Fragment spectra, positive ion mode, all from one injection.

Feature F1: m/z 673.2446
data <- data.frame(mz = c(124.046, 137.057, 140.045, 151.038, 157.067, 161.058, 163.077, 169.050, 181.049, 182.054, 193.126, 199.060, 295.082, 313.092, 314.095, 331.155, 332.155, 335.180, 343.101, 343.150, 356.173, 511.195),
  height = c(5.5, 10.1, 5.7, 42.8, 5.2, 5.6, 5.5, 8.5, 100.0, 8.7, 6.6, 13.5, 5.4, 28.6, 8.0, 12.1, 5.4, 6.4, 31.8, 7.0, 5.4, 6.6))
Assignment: C34H41O14+; most likely C34H40O14 as [M+H]+. No structure assigned. Retention 3.4 min.
Fragment ions: 151.038 C8H7O3+ | 161.058 C10H9O2+ | 169.050 C8H9O4+ | 181.049 C9H9O4+ | 199.060 C9H11O5+ | 295.082 C14H15O7+ | 313.092 C14H17O8+ | 343.101 C15H19O9+ | 511.195 C28H31O9+

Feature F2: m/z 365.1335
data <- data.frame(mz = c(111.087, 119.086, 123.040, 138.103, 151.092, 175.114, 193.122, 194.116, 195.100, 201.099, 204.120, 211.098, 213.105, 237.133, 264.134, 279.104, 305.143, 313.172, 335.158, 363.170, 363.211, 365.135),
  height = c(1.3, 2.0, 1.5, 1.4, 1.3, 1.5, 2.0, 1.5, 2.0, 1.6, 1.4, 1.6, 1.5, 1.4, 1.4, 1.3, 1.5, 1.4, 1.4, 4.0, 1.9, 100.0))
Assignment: Best ion formula, uncertain: C20H22NaO5+. Another ion of the same compound would help confirm this. Retention 3.5 min.

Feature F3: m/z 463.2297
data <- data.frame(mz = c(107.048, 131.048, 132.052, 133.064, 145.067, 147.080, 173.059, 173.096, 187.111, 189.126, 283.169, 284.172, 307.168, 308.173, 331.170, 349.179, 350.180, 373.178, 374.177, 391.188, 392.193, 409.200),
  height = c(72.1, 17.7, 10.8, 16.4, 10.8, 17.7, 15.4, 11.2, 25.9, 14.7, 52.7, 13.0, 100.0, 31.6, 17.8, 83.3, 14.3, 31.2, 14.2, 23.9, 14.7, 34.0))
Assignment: C25H35O8+; most likely C25H34O8 as [M+H]+. No structure assigned. Retention 3.5 min.
Fragment ions: 107.048 C7H7O+ | 131.048 C9H7O+ | 133.064 C9H9O+ | 147.080 C10H11O+ | 173.059 C11H9O2+ | 173.096 C12H13O+ | 187.111 C13H15O+ | 189.126 C13H17O+ | 283.169 C19H23O2+ | 349.179 C23H25O3+ | 373.178 C25H25O3+ | 391.188 C25H27O4+ | 409.200 C25H29O5+
Chance of each structure for C25H34O8 [M+H]+: 10% OCC1OC(OC(CCCCc2ccc(O)cc2)CCc2ccc(O)cc2)C(O)C(O)C1O | 90% not listed

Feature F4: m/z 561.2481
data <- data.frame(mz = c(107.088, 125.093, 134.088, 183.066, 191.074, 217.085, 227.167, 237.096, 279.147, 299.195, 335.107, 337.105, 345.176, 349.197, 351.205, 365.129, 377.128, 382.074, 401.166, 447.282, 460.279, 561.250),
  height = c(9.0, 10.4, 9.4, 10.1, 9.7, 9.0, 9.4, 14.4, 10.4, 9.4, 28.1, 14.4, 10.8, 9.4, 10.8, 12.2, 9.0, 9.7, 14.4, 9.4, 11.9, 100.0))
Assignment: Best ion formula, uncertain: C24H42NaO13+. Another ion of the same compound would help confirm this. Retention 3.6 min.

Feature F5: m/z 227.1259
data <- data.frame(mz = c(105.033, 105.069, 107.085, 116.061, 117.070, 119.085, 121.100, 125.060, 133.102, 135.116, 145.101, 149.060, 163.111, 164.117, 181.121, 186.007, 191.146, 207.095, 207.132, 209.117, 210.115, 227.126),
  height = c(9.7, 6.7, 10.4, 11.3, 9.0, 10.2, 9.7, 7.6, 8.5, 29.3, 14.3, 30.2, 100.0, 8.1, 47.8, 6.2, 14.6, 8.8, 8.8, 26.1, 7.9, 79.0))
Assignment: C12H19O4+; most likely C12H18O4 as [M+H]+. No structure assigned. Retention 3.6 min.
Fragment ions: 105.033 C7H5O+ | 105.069 C8H9+ | 107.085 C8H11+ | 117.070 C9H9+ | 119.085 C9H11+ | 121.100 C9H13+ | 125.060 C7H9O2+ | 133.102 C10H13+ | 135.116 C10H15+ | 145.101 C11H13+ | 149.060 C9H9O2+ | 163.111 C11H15O+ | 181.121 C11H17O2+ | 209.117 C12H17O3+ | 227.126 C12H19O4+ precursor

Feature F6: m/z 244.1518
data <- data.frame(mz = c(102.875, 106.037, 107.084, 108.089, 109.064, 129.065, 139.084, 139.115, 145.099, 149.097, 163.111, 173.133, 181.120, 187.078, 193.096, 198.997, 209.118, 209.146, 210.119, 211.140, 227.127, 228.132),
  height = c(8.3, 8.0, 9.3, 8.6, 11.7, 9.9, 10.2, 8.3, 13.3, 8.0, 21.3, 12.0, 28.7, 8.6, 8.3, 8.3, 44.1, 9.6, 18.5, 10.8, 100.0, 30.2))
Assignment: Best ion formula, uncertain: C12H22NO4+. This scan alone may not settle the call. Retention 3.6 min.
Fragment ions: 107.084 C8H11+ | 109.064 C7H9O+ | 145.099 C11H13+ | 149.097 C10H13O+ | 163.111 C11H15O+ | 181.120 C11H17O2+ | 209.118 C12H17O3+ | 227.127 C12H19O4+

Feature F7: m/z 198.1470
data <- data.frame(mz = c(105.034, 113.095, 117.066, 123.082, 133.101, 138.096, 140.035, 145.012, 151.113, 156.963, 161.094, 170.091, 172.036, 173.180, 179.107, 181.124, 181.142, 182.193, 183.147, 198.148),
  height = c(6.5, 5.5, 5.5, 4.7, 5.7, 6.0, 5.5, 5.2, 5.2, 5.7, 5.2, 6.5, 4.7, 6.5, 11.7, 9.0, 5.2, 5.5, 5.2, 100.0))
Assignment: Best ion formula, uncertain: C11H20NO2+. This scan alone may not settle the call. Retention 3.6 min.

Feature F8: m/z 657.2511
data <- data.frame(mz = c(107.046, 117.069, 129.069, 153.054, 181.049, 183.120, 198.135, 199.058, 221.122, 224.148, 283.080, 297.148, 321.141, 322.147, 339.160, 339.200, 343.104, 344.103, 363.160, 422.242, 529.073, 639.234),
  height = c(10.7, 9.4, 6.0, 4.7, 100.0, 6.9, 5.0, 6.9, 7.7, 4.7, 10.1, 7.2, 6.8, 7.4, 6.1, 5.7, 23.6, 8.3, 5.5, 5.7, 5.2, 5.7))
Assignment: Best ion formula, uncertain: C34H41O13+. This scan alone may not settle the call. Retention 3.6 min.
Fragment ions: 117.069 C9H9+ | 129.069 C10H9+ | 153.054 C8H9O3+ | 181.049 C9H9O4+ | 199.058 C9H11O5+ | 283.080 C13H15O7+ | 297.148 C19H21O3+ | 339.200 C15H31O8+ | 343.104 C15H19O9+ | 639.234 C34H39O12+

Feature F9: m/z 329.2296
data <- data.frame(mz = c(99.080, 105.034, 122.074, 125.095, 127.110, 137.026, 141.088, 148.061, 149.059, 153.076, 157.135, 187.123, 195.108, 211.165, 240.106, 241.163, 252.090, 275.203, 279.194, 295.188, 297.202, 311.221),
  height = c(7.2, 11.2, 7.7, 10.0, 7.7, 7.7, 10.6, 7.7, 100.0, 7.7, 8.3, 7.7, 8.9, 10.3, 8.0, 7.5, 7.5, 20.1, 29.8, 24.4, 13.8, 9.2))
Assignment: Best ion formula, uncertain: C18H33O5+. This scan alone may not settle the call. Retention 3.7 min.
Fragment ions: 99.080 C6H11O+ | 105.034 C7H5O+ | 125.095 C8H13O+ | 127.110 C8H15O+ | 141.088 C8H13O2+ | 149.059 C9H9O2+ | 153.076 C5H13O5+ | 279.194 C17H27O3+ | 295.188 C17H27O4+ | 297.202 C17H29O4+ | 311.221 C18H31O4+

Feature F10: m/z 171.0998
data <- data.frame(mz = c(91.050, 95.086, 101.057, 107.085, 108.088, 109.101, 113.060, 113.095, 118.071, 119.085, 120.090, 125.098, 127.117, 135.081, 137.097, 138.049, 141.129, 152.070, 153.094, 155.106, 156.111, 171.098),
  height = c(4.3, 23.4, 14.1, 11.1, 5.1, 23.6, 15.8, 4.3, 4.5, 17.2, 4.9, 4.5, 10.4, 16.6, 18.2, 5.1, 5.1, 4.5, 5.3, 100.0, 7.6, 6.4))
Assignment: Best ion formula, uncertain: C9H15O3+. This scan alone may not settle the call. Retention 3.7 min.

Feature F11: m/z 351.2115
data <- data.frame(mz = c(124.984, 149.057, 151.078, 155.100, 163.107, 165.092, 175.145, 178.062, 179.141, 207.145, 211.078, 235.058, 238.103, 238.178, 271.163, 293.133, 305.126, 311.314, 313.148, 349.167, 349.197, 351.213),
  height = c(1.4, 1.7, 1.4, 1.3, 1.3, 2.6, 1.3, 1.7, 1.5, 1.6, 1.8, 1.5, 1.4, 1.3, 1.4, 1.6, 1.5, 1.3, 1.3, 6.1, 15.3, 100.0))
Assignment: Best ion formula, uncertain: C18H32NaO5+. Another ion of the same compound would help confirm this. Retention 3.7 min.

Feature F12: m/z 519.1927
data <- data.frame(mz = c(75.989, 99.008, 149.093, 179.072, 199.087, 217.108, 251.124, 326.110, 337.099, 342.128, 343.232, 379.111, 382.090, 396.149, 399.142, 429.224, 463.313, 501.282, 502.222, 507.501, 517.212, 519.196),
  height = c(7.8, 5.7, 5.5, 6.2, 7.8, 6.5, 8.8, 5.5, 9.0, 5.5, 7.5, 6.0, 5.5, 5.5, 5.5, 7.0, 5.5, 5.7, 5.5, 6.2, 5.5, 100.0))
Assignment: Best ion formula, uncertain: C23H32N2NaO10+. Another ion of the same compound would help confirm this. Retention 3.7 min.
Fragment ions: 99.008 C4H3O3+ | 199.087 C12H11N2O+ | 382.090 C20H16NO7+ | 519.196 C23H32N2NaO10+ precursor

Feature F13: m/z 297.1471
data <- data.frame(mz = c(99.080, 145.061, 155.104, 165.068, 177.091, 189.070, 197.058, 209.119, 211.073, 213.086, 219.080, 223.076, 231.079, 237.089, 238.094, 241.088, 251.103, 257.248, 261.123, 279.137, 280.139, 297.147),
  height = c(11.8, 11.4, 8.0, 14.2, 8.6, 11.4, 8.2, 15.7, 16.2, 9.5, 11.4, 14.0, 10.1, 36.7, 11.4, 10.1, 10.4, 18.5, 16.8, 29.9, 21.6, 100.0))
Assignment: Best ion formula, uncertain: C19H21O3+. Retention 3.8 min.
Fragment ions: 99.080 C6H11O+ | 155.104 C9H15O2+ | 165.068 C13H9+ | 177.091 C11H13O2+ | 197.058 C13H9O2+ | 211.073 C14H11O2+ | 219.080 C16H11O+ | 223.076 C15H11O2+ | 231.079 C17H11O+ | 237.089 C16H13O2+ | 251.103 C17H15O2+ | 261.123 C19H17O+ | 279.137 C19H19O2+ | 297.147 C19H21O3+ precursor

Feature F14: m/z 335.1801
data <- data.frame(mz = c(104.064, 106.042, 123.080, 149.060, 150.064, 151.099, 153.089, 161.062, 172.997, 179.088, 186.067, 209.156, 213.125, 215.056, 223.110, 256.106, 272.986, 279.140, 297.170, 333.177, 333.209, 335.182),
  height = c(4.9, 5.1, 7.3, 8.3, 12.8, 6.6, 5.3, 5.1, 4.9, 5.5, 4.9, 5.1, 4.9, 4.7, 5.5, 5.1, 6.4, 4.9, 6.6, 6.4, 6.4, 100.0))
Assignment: Best ion formula, uncertain: C17H28NaO5+. Another ion of the same compound would help confirm this. Retention 3.8 min.

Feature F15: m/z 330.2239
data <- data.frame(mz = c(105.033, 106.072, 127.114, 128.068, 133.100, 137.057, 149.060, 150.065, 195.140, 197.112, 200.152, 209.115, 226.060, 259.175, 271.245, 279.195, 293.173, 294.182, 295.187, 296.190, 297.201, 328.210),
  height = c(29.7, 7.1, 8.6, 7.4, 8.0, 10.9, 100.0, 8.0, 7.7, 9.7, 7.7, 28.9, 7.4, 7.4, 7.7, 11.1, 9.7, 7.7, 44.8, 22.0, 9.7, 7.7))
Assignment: Best ion formula, uncertain: C17H32NO5+. This scan alone may not settle the call. Retention 3.8 min.
Fragment ions: 105.033 C7H5O+ | 133.100 C10H13+ | 149.060 C9H9O2+ | 295.187 C17H27O4+

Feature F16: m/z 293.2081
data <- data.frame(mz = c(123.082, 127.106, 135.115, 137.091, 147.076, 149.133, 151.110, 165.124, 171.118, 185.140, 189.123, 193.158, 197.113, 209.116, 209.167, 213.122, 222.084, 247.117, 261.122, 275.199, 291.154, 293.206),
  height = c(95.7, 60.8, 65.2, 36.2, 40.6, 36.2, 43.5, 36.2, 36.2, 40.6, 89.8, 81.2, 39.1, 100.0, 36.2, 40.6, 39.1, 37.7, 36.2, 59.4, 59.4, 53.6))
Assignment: Best ion formula, uncertain: C18H29O3+. This scan alone may not settle the call. Retention 3.8 min.

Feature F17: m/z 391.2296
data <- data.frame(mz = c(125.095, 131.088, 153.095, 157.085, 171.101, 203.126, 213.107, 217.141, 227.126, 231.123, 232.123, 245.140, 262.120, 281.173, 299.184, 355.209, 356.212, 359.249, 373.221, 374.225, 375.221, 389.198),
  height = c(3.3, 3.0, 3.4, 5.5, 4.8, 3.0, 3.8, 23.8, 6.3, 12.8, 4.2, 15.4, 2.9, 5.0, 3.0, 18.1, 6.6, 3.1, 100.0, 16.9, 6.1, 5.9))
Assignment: Best ion formula, uncertain: C19H35O8+. Retention 3.9 min.
Fragment ions: 157.085 C8H13O3+ | 171.101 C9H15O3+ | 217.141 C11H21O4+ | 227.126 C12H19O4+ | 231.123 C11H19O5+ | 245.140 C12H21O5+ | 281.173 C16H25O4+ | 355.209 C19H31O6+ | 373.221 C19H33O7+

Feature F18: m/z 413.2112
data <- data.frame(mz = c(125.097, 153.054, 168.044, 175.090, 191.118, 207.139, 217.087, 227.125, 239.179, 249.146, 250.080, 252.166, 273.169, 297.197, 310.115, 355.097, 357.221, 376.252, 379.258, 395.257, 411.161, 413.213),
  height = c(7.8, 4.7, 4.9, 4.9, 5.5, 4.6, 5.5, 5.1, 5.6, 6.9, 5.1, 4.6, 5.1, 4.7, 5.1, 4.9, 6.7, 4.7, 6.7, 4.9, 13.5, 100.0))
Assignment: Ion formula C19H34NaO8+; adduct and structure open. Another ion of the same compound would help confirm this. Retention 3.9 min.

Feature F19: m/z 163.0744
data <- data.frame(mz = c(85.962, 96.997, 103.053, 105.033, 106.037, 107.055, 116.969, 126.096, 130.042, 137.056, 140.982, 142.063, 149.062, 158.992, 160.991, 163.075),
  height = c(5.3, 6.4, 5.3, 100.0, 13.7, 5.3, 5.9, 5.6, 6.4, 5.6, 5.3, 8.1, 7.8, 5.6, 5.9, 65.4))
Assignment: Best ion formula, uncertain: C10H11O2+. This scan alone may not settle the call. Retention 3.9 min.
Fragment ions: 103.053 C8H7+ | 105.033 C7H5O+ | 163.075 C10H11O2+ precursor
Chance of each structure: 30% Allyl benzoate, C=CCOC(=O)c1ccccc1 as [M+H]+ | 9% Benzoylacetone, CC(=O)CC(=O)c1ccccc1 as [M+H]+ | 5% 3-hydroxypropyl benzoate, O=C(OCCCO)c1ccccc1 as [M+H-H2O]+ | 56% not listed

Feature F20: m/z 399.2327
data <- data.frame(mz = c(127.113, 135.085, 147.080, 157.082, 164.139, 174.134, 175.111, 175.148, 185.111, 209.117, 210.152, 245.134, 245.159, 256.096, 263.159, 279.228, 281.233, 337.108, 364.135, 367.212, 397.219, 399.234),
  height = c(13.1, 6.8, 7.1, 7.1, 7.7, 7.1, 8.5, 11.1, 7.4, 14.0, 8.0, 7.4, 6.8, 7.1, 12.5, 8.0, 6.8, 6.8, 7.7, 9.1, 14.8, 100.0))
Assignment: Best ion formula, uncertain: C19H36NaO7+. Another ion of the same compound would help confirm this. Retention 3.9 min.

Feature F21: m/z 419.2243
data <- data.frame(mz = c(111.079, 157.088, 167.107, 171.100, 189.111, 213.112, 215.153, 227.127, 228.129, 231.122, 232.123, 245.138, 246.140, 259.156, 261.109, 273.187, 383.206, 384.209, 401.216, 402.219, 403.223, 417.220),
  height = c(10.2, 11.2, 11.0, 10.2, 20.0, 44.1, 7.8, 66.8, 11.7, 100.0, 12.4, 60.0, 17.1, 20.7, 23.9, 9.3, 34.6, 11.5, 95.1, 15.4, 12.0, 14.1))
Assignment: Best ion formula, uncertain: C20H35O9+. Retention 4.0 min.
Fragment ions: 111.079 C7H11O+ | 167.107 C10H15O2+ | 171.100 C9H15O3+ | 189.111 C9H17O4+ | 213.112 C11H17O4+ | 227.127 C12H19O4+ | 231.122 C11H19O5+ | 245.138 C12H21O5+ | 383.206 C20H31O7+ | 401.216 C20H33O8+

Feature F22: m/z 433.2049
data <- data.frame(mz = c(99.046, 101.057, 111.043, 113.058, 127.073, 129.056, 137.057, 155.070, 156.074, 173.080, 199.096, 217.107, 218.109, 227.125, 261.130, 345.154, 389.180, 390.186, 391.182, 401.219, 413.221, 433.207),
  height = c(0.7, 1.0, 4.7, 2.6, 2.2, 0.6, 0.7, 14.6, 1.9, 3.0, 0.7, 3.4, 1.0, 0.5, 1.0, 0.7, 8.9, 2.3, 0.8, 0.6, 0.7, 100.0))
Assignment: Tentatively 1,4,7,14,17,20-hexaoxacyclohexacosane-8,13,21,26-tetrone, O=C1CCCCC(=O)OCCOCCOC(=O)CCCCC(=O)OCCOCCO1 (C20H32O10, [M+H]+). Retention 4.0 min.
Fragment ions: 101.057 C5H9O2+ | 111.043 C6H7O2+ | 113.058 C6H9O2+ | 127.073 C7H11O2+ | 137.057 C8H9O2+ | 155.070 C8H11O3+ | 173.080 C8H13O4+ | 199.096 C10H15O4+ | 217.107 C10H17O5+ | 261.130 C12H21O6+ | 345.154 C16H25O8+ | 389.180 C18H29O9+ | 433.207 C20H33O10+ precursor
Chance of each structure for C20H32O10 [M+H]+: 65% 1,4,7,14,17,20-hexaoxacyclohexacosane-8,13,21,26-tetrone, O=C1CCCCC(=O)OCCOCCOC(=O)CCCCC(=O)OCCOCCO1 | 35% not listed

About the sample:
Source: Homo sapiens
Instrument: maXis
This injection: material: skin swab
Dataset: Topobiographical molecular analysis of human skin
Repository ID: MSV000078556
